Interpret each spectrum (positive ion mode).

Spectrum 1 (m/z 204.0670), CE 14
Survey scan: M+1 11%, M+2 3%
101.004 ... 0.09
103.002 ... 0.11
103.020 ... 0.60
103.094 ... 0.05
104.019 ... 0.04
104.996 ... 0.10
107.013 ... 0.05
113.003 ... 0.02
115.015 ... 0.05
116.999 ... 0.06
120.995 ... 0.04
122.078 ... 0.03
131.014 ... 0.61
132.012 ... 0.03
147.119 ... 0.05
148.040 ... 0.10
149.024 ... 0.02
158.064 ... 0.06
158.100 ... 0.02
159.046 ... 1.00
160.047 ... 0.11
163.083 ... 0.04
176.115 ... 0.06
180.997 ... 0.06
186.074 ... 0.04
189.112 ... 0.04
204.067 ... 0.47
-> Mass differences fit CH3NO to 159.046. tR 1226 s.

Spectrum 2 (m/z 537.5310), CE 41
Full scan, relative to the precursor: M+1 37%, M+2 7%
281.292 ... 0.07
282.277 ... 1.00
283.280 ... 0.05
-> [M+H]+ of C34H68N2O2; a weak lead is N-[2-(hexadecanoylamino)ethyl]hexadecanamide, CCCCCCCCCCCCCCCC(=O)NCCNC(=O)CCCCCCCCCCCCCCC or something close to it. tR 1226 s.
Peak assignments: 281.292: C18H37N2+; 282.277: C18H36NO+
Ranked candidates for C34H68N2O2 [M+H]+: 0.67 N-[2-(hexadecanoylamino)ethyl]hexadecanamide, CCCCCCCCCCCCCCCC(=O)NCCNC(=O)CCCCCCCCCCCCCCC; 0.33 other

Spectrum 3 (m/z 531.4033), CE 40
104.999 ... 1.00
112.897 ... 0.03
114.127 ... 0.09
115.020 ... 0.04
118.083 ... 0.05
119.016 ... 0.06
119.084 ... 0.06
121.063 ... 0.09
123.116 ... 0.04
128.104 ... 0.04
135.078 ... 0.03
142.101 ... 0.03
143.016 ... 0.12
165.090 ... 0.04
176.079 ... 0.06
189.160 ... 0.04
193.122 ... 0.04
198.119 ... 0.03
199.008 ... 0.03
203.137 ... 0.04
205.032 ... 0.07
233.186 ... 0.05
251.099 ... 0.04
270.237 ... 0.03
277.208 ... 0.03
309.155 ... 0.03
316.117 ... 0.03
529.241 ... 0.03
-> Tentative composition C30H59O5S+. Likely class: Carboxylic acids and derivatives. tR 1227 s.
Peak assignments: 104.999: C3H5O2S+; 115.020: C5H7OS+; 119.016: C4H7O2S+; 119.084: C9H11+; 121.063: C8H9O+
Ranked candidates for C30H58O5S [M+H]+: 0.38 Didodecyl 3,3'-sulphinylbispropionate, CCCCCCCCCCCCOC(=O)CC[S+]([O-])CCC(=O)OCCCCCCCCCCCC; 0.62 other

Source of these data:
Organism: Homo sapiens
Instrument: Agilent 6550 QTOF
Material: follicular fluid
Clinical group: unexplained infertility
Method: HILIC positive mode
Sample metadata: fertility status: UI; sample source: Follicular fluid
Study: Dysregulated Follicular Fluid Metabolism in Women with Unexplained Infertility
